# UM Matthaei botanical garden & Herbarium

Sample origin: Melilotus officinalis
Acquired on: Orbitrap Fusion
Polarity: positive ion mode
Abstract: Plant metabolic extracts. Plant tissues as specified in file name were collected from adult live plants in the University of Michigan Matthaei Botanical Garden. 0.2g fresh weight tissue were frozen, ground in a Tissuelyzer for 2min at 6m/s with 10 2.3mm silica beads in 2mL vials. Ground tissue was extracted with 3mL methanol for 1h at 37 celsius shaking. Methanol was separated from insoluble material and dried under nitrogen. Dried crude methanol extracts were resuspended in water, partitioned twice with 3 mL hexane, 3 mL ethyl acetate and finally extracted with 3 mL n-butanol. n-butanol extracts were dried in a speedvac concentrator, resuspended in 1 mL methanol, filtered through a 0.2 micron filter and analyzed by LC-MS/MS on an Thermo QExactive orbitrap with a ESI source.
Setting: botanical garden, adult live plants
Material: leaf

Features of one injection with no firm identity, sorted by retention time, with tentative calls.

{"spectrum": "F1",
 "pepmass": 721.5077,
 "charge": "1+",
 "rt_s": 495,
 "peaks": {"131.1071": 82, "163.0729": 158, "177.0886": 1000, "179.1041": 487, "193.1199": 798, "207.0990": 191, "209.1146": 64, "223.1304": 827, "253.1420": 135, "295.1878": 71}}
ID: Small ions: 131.1071 C7H15O2+.

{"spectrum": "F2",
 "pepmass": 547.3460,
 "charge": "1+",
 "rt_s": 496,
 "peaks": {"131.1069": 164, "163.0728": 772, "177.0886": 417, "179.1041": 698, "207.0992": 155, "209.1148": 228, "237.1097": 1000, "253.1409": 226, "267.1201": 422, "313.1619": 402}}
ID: Small ions: 131.1069 C7H15O2+. Candidate ion formulas, none certain: C26H52NaO10+, score 0.27.

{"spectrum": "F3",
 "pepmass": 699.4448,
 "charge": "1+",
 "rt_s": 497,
 "peaks": {"317.2091": [19, "C18H30NaO3+"], "333.2039": [181, "C18H30NaO4+"], "349.1986": [106, "C18H30NaO5+"], "389.2302": [121, "C21H34NaO5+"], "405.2250": [51, "C21H34NaO6+"], "551.3530": 43, "595.3796": 231, "653.4008": 20, "681.4343": [29, "C39H62NaO8+"], "699.4447": [1000, "C39H64NaO9+ precursor"]}}
ID: Best ion formula, uncertain: C39H64NaO9+.

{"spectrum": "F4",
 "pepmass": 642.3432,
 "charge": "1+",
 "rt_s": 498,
 "peaks": {"107.0495": [45, "C7H7O+"], "133.0650": [77, "C9H9O+"], "135.0806": [704, "C9H11O+"], "147.0807": [50, "C10H11O+"], "159.0808": [42, "C11H11O+"], "161.0964": [80, "C11H13O+"], "173.0962": [119, "C12H13O+"], "191.1069": [1000, "C12H15O2+ (*C(C)(C)c1ccc(OCC2CO2)cc1)"], "325.1807": [103, "C21H25O3+"], "475.2491": [119, "C30H35O5+"]}}
ID: [M+NH4]+ of C39H44O7, probably CC(C)(c1ccc(OCC(O)COc2ccc(C(C)(C)c3ccc(OCC4CO4)cc3)cc2)cc1)c1ccc(OCC2CO2)cc1. Likely class: Benzene and substituted derivatives.
Ranked candidates for C39H44O7 [M+NH4]+: CC(C)(c1ccc(OCC(O)COc2ccc(C(C)(C)c3ccc(OCC4CO4)cc3)cc2)cc1)c1ccc(OCC2CO2)cc1, p=0.70; other, p=0.30

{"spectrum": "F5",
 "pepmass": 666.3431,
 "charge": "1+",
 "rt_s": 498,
 "peaks": {"133.0651": [161, "C9H9O+"], "135.0807": [947, "C9H11O+"], "171.0138": 183, "173.0962": [354, "C12H13O+"], "191.1070": [423, "C12H15O2+"], "209.1177": [128, "C12H17O3+"], "232.1337": [113, "C14H18NO2+"], "325.1802": [178, "C21H25O3+"], "457.2392": [106, "C30H33O4+"], "666.3445": [1000, "C41H48NO7+ precursor"]}}
ID: Best ion formula, uncertain: C41H48NO7+.

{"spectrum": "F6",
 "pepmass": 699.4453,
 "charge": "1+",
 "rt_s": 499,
 "peaks": {"135.0806": [16, "C9H11O+"], "317.2086": [19, "C18H30NaO3+"], "331.1874": 17, "333.2037": [173, "C18H30NaO4+"], "349.1983": [88, "C18H30NaO5+"], "389.2298": [135, "C21H34NaO5+"], "405.2247": [50, "C21H34NaO6+"], "551.3569": [30, "C29H52NaO8+"], "595.3790": 193, "699.4445": [1000, "C39H64NaO9+ precursor"]}}
ID: Best ion formula, uncertain: C39H64NaO9+.

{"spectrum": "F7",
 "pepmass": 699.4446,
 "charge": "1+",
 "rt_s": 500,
 "peaks": {"331.1878": [28, "C18H28NaO4+"], "333.2039": [144, "C18H30NaO4+"], "349.1985": [65, "C18H30NaO5+"], "389.2304": [130, "C21H34NaO5+"], "405.2249": [41, "C21H34NaO6+"], "551.3519": 161, "595.3798": 74, "653.4045": [28, "C37H58NaO8+"], "681.4313": 25, "699.4444": [1000, "C39H64NaO9+ precursor"]}}
ID: Best ion formula, uncertain: C39H64NaO9+.

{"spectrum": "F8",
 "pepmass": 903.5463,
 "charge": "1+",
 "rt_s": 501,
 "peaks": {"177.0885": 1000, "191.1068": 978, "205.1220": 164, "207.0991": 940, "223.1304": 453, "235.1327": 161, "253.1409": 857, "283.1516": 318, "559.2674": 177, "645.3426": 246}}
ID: Unassigned.
